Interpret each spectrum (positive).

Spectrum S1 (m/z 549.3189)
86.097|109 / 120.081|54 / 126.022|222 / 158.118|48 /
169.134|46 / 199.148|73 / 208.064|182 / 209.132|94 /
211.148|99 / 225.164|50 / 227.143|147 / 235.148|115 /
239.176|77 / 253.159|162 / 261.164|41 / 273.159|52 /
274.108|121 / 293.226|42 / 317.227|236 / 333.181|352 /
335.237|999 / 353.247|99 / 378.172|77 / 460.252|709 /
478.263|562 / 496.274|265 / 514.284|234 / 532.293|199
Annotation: Ion formula probably C26H49N2O8S+. The call may need more than this one scan. (p = 0.59). RT 5.5 min.
Assigned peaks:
- m/z 86.097 C5H12N+
- m/z 120.081 C8H10N+
- m/z 126.022 C2H8NO3S+
- m/z 158.118 C8H16NO2+
- m/z 169.134 C9H17N2O+
- m/z 199.148 C15H19+
- m/z 208.064 C7H14NO4S+
- m/z 211.148 C16H19+
- m/z 225.164 C17H21+
- m/z 227.143 C16H19O+
- m/z 239.176 C13H23N2O2+
- m/z 273.159 C16H21N2O2+
- m/z 274.108 C15H16NO4+
- m/z 317.227 C16H33N2O2S+
- m/z 460.252 C26H38NO4S+ loss of H11NO4
- m/z 478.263 C26H40NO5S+ loss of H9NO3
- m/z 496.274 C26H42NO6S+ loss of 2 H2O + NH3
- m/z 514.284 C26H44NO7S+ loss of H2O + NH3
- m/z 532.293 C26H46NO8S+ loss of NH3

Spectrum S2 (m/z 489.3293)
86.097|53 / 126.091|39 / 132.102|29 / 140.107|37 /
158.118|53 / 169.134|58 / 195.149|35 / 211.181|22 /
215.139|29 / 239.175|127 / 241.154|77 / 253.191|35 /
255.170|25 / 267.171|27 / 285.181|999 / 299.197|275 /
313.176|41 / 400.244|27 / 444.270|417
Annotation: Precursor loses C2H7N to 444.270. Low-mass fragments fit 158.118 C8H16NO2+, 86.097 C5H12N+. Ranked ion formulas (unconfirmed): C23H45N4O7+ (100% of fragment height). RT 5.3 min.

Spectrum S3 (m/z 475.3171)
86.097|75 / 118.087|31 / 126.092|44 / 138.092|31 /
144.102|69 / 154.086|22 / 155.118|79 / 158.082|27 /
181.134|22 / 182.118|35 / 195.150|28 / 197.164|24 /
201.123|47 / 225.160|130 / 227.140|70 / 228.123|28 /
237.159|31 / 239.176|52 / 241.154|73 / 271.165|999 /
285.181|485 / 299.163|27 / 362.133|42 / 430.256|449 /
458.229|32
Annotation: Low-mass fragments fit 155.118 C8H15N2O+, 144.102 C7H14NO2+, 86.097 C5H12N+. RT 5.3 min.

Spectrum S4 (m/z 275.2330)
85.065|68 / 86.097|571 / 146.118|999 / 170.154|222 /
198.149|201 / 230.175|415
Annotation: Ion formula probably C14H31N2O3+. (p = 0.82). RT 5.6 min.
Assigned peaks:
- m/z 85.065 C5H9O+
- m/z 86.097 C5H12N+
- m/z 146.118 C7H16NO2+
- m/z 170.154 C10H20NO+
- m/z 198.149 C11H20NO2+ loss of C3H11NO
- m/z 230.175 C12H24NO3+ loss of C2H7N

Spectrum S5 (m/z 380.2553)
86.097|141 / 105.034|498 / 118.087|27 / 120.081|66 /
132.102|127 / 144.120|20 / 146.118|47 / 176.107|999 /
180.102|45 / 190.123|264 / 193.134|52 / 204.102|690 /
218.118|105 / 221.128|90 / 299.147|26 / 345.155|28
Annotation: Ion formula probably C20H34N3O4+. (p = 0.78). RT 5.4 min.
Assigned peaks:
- m/z 86.097 C5H12N+
- m/z 105.034 C7H5O+
- m/z 120.081 C8H10N+
- m/z 132.102 C6H14NO2+
- m/z 146.118 C7H16NO2+
- m/z 176.107 C11H14NO+
- m/z 180.102 C10H14NO2+
- m/z 190.123 C12H16NO+
- m/z 193.134 C11H17N2O+
- m/z 204.102 C12H14NO2+
- m/z 218.118 C13H16NO2+
- m/z 221.128 C12H17N2O2+

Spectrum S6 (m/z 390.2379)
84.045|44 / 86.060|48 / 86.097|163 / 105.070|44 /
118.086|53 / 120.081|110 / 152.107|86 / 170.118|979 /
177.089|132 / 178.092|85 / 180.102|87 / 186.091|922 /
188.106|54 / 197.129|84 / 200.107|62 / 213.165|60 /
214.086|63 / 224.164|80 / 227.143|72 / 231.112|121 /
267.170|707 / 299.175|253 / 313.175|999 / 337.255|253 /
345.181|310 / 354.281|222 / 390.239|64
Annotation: Ion formula probably C21H32N3O4+. Another ion of the same compound would help confirm this. (p = 0.81). RT 5.5 min.
Assigned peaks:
- m/z 84.045 C4H6NO+
- m/z 86.060 C4H8NO+
- m/z 86.097 C5H12N+
- m/z 105.070 C8H9+
- m/z 118.086 C5H12NO2+
- m/z 120.081 C8H10N+
- m/z 152.107 C9H14NO+
- m/z 170.118 C9H16NO2+
- m/z 180.102 C10H14NO2+
- m/z 186.091 C12H12NO+
- m/z 188.106 C12H14NO+
- m/z 197.129 C10H17N2O2+
- m/z 200.107 C13H14NO+
- m/z 213.165 C16H21+
- m/z 214.086 C13H12NO2+
- m/z 224.164 C13H22NO2+
- m/z 227.143 C16H19O+
- m/z 231.112 C13H15N2O2+
- m/z 267.170 C14H23N2O3+
- m/z 299.175 C18H23N2O2+ loss of C3H9NO2
- m/z 345.181 C19H25N2O4+ loss of C2H7N
- m/z 390.239 C21H32N3O4+ precursor

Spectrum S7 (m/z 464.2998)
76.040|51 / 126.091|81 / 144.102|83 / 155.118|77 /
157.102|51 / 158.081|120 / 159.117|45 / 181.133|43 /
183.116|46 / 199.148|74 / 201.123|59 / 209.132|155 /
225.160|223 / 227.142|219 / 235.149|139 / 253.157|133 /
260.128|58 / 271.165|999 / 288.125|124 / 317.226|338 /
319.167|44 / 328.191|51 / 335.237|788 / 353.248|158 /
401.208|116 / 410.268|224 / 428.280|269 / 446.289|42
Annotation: Composition C26H42NO6+; not identified further. (p = 0.96). RT 5.4 min.
Assigned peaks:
- m/z 76.040 C2H6NO2+
- m/z 126.091 C7H12NO+
- m/z 144.102 C7H14NO2+
- m/z 157.102 C12H13+
- m/z 158.081 C7H12NO3+
- m/z 159.117 C12H15+
- m/z 183.116 C14H15+
- m/z 199.148 C15H19+
- m/z 209.132 C16H17+
- m/z 227.142 C16H19O+
- m/z 235.149 C18H19+
- m/z 253.157 C18H21O+
- m/z 260.128 C15H18NO3+
- m/z 317.226 C24H29+
- m/z 335.237 C24H31O+
- m/z 353.248 C24H33O2+
- m/z 410.268 C26H36NO3+ loss of 3 H2O
- m/z 428.280 C26H38NO4+ loss of 2 H2O
- m/z 446.289 C26H40NO5+ loss of H2O

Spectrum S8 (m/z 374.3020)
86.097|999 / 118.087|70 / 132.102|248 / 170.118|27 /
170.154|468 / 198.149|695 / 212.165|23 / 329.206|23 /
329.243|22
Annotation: Low-mass fragments fit 132.102 C6H14NO2+, 118.087 C5H12NO2+, 86.097 C5H12N+. Commonly read as 86.097 (leucine or isoleucine immonium), though other structures fit. Ranked ion formulas (unconfirmed): C19H40N3O4+ (92% of fragment height). RT 5.6 min.

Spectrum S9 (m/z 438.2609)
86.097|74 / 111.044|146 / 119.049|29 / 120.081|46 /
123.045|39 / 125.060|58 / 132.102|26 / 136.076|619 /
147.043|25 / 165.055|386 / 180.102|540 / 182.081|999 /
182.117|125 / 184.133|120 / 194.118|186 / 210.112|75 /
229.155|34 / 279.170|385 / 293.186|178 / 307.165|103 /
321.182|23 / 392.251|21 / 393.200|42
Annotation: Ion formula probably C22H36N3O6+. This scan alone may not settle the call. (p = 0.68). RT 5.4 min.
Assigned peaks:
- m/z 86.097 C5H12N+
- m/z 111.044 C6H7O2+
- m/z 120.081 C8H10N+
- m/z 125.060 C7H9O2+
- m/z 136.076 C8H10NO+
- m/z 165.055 C9H9O3+
- m/z 180.102 C10H14NO2+
- m/z 182.081 C9H12NO3+
- m/z 184.133 C10H18NO2+
- m/z 194.118 C11H16NO2+
- m/z 210.112 C11H16NO3+
- m/z 279.170 C15H23N2O3+
- m/z 293.186 C16H25N2O3+
- m/z 307.165 C16H23N2O4+
- m/z 393.200 C20H29N2O6+ loss of C2H7N

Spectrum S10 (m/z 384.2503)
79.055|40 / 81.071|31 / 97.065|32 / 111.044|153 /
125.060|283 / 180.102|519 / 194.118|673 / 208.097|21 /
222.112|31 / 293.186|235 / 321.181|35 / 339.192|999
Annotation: Precursor loses C2H7N to 339.192, C3H9NO2 to 293.186. Ranked ion formulas (unconfirmed): C19H34N3O5+ (98% of fragment height). The first would be C19H33N3O5 as [M+H]+. Under C19H34N3O5+: fragments: 339.192 C17H27N2O5+, 293.186 C16H25N2O3+, 194.118 C11H16NO2+, 180.102 C10H14NO2+, 125.060 C7H9O2+, 111.044 C6H7O2+, 79.055 C6H7+. RT 5.3 min.

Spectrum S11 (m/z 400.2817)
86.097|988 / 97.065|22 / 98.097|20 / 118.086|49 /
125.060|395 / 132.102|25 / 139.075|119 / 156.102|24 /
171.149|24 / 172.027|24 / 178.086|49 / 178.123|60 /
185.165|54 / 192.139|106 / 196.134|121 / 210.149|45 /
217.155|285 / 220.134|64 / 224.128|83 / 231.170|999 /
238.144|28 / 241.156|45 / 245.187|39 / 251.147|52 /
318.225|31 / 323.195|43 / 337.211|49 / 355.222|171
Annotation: Ion formula probably C20H38N3O5+. Another ion of the same compound would help confirm this. (p = 0.69). RT 5.3 min.
Assigned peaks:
- m/z 86.097 C5H12N+
- m/z 118.086 C5H12NO2+
- m/z 125.060 C7H9O2+
- m/z 139.075 C8H11O2+
- m/z 178.086 C10H12NO2+
- m/z 178.123 C11H16NO+
- m/z 185.165 C10H21N2O+
- m/z 192.139 C12H18NO+
- m/z 196.134 C11H18NO2+
- m/z 210.149 C12H20NO2+
- m/z 217.155 C10H21N2O3+
- m/z 220.134 C13H18NO2+
- m/z 224.128 C12H18NO3+
- m/z 231.170 C11H23N2O3+
- m/z 241.156 C12H21N2O3+
- m/z 323.195 C17H27N2O4+ loss of C3H11NO
- m/z 337.211 C18H29N2O4+ loss of C2H9NO
- m/z 355.222 C18H31N2O5+ loss of C2H7N

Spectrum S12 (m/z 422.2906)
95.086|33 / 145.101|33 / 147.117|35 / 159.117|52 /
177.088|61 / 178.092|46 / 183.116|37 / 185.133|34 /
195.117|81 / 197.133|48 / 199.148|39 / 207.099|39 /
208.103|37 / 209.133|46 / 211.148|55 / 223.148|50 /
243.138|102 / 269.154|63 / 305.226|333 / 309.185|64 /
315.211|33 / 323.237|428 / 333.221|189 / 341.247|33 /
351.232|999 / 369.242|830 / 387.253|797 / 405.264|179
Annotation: [M+NH4]+ of C24H36O5; a weak lead is 3a-7,12-diketo-cholanic-acid, CC(CCC(=O)O)C1CCC2C3C(=O)CC4CC(O)CCC4(C)C3CC(=O)C12C or something close to it. (p = 0.69). RT 5.4 min.
Structure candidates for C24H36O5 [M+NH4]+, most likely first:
- 0.46 3a-7,12-diketo-cholanic-acid, CC(CCC(=O)O)C1CCC2C3C(=O)CC4CC(O)CCC4(C)C3CC(=O)C12C
- 0.54 not listed
Assigned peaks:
- m/z 159.117 C12H15+
- m/z 195.117 C15H15+
- m/z 197.133 C15H17+
- m/z 209.133 C16H17+
- m/z 211.148 C16H19+
- m/z 223.148 C17H19+
- m/z 305.226 C23H29+
- m/z 309.185 C21H25O2+
- m/z 323.237 C23H31O+ loss of CH9NO4
- m/z 333.221 C24H29O+ loss of H11NO4
- m/z 351.232 C24H31O2+ loss of H9NO3
- m/z 369.242 C24H33O3+ loss of 2 H2O + NH3
- m/z 387.253 C24H35O4+ loss of H2O + NH3
- m/z 405.264 C24H37O5+ loss of NH3

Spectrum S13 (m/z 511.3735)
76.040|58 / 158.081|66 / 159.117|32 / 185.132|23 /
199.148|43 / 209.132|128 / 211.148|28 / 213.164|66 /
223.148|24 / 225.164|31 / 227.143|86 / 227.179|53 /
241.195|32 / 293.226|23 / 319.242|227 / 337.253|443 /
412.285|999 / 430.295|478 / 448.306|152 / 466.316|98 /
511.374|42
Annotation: C28H51N2O6+; most likely C28H47NO6 as [M+NH4]+. No structure assigned. Likely class: Steroids and steroid derivatives. (p = 0.83). RT 5.5 min.
Structure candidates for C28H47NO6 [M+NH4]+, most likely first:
- 0.30 CCOC(=O)CNC(=O)CCC(C)C1CCC2C3C(O)CC4CC(O)CCC4(C)C3CC(O)C12C
- 0.70 not listed
Assigned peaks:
- m/z 76.040 C2H6NO2+
- m/z 158.081 C7H12NO3+
- m/z 199.148 C15H19+
- m/z 209.132 C16H17+
- m/z 213.164 C16H21+
- m/z 227.143 C16H19O+
- m/z 227.179 C17H23+
- m/z 412.285 C26H38NO3+ loss of C2H13NO3
- m/z 430.295 C26H40NO4+ loss of C2H11NO2
- m/z 448.306 C26H42NO5+ loss of C2H9NO
- m/z 466.316 C26H44NO6+ loss of C2H7N
- m/z 511.374 C28H51N2O6+ precursor

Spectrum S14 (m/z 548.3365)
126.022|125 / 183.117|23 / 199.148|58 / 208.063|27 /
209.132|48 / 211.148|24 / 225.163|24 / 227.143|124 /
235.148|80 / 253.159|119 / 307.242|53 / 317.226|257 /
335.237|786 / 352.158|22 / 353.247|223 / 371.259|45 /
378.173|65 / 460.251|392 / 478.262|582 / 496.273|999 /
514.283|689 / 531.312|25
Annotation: Composition C26H50N3O7S+; not identified further. Another ion of the same compound would help confirm this. RT 5.6 min.

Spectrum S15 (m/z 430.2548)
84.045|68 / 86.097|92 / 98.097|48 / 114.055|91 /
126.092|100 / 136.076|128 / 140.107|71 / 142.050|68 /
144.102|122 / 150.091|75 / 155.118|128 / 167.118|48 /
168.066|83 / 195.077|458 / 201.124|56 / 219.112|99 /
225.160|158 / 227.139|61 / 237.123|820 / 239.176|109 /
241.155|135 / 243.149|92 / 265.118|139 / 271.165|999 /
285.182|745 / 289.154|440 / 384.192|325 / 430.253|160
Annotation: C20H36N3O7+; most likely C20H35N3O7 as [M+H]+. No structure assigned. Likely class: Carboxylic acids and derivatives. (p = 0.87). RT 5.4 min.
Assigned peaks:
- m/z 84.045 C4H6NO+
- m/z 86.097 C5H12N+
- m/z 98.097 C6H12N+
- m/z 114.055 C5H8NO2+
- m/z 126.092 C7H12NO+
- m/z 136.076 C8H10NO+
- m/z 140.107 C8H14NO+
- m/z 142.050 C6H8NO3+
- m/z 144.102 C7H14NO2+
- m/z 150.091 C9H12NO+
- m/z 155.118 C8H15N2O+
- m/z 167.118 C9H15N2O+
- m/z 168.066 C8H10NO3+
- m/z 195.077 C9H11N2O3+
- m/z 201.124 C9H17N2O3+
- m/z 219.112 C12H15N2O2+
- m/z 225.160 C12H21N2O2+
- m/z 227.139 C11H19N2O3+
- m/z 237.123 C12H17N2O3+
- m/z 239.176 C13H23N2O2+
- m/z 241.155 C12H21N2O3+
- m/z 271.165 C13H23N2O4+
- m/z 285.182 C14H25N2O4+
- m/z 430.253 C20H36N3O7+ precursor

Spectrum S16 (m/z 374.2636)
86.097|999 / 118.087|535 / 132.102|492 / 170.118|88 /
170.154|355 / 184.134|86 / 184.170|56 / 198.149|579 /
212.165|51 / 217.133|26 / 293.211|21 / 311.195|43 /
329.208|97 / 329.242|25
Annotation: Low-mass fragments fit 132.102 C6H14NO2+, 118.087 C5H12NO2+, 86.097 C5H12N+. Commonly read as 86.097 (leucine or isoleucine immonium), though other structures fit. RT 5.7 min.

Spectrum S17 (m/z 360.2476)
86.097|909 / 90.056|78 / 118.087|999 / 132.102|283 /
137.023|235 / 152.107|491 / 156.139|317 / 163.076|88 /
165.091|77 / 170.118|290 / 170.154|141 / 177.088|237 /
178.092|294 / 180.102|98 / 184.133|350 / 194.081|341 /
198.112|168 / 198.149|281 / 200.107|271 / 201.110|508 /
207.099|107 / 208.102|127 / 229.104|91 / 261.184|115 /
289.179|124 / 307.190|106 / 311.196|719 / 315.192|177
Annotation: Low-mass fragments fit 156.139 C9H18NO+, 132.102 C6H14NO2+, 118.087 C5H12NO2+, 90.056 C3H8NO2+, 86.097 C5H12N+. Commonly read as 86.097 (leucine or isoleucine immonium), though other structures fit. RT 5.4 min.

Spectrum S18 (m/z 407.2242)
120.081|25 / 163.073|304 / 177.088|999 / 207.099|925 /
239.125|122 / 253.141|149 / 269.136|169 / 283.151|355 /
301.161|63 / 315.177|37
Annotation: C15H31N6O7+; most likely C15H30N6O7 as [M+H]+. No structure assigned. (p = 0.75). RT 5.3 min.
Structure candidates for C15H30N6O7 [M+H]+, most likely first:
- 0.49 COCOCN(COC)c1nc(N(CO)COC)nc(N(COC)COC)n1
- 0.51 not listed
Assigned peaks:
- m/z 163.073 C6H7N6+
- m/z 177.088 C7H9N6+
- m/z 207.099 C8H11N6O+
- m/z 239.125 C8H19N2O6+
- m/z 253.141 C9H21N2O6+
- m/z 269.136 C9H21N2O7+
- m/z 283.151 C10H23N2O7+
- m/z 301.161 C11H21N6O4+

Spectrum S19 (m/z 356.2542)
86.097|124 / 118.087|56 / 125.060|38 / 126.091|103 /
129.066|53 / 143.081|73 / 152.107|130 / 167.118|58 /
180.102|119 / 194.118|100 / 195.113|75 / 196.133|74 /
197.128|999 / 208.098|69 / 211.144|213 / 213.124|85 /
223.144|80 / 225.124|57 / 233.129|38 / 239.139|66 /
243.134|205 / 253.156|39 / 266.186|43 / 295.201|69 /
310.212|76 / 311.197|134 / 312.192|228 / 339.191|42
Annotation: C18H34N3O4+; most likely C18H33N3O4 as [M+H]+. No structure assigned. (p = 0.83). RT 5.5 min.
Assigned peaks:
- m/z 86.097 C5H12N+
- m/z 118.087 C5H12NO2+
- m/z 126.091 C7H12NO+
- m/z 129.066 C5H9N2O2+
- m/z 143.081 C6H11N2O2+
- m/z 152.107 C9H14NO+
- m/z 167.118 C9H15N2O+
- m/z 180.102 C10H14NO2+
- m/z 194.118 C11H16NO2+
- m/z 195.113 C10H15N2O2+
- m/z 196.133 C11H18NO2+
- m/z 197.128 C10H17N2O2+
- m/z 211.144 C11H19N2O2+
- m/z 213.124 C10H17N2O3+
- m/z 223.144 C12H19N2O2+
- m/z 225.124 C11H17N2O3+
- m/z 239.139 C12H19N2O3+
- m/z 243.134 C11H19N2O4+
- m/z 266.186 C14H24N3O2+ loss of C4H10O2
- m/z 295.201 C16H27N2O3+ loss of C2H7NO
- m/z 310.212 C16H28N3O3+ loss of C2H6O
- m/z 311.197 C16H27N2O4+ loss of C2H7N
- m/z 312.192 C15H26N3O4+ loss of C3H8

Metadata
Organism: Alteromonas
MS platform: Q Exactive
Sample metadata: genotype: wild type; medium: iron-free medium; method: native ESI with post-column iron addition; extract: PPL SPE, acidified to pH 2
Dataset: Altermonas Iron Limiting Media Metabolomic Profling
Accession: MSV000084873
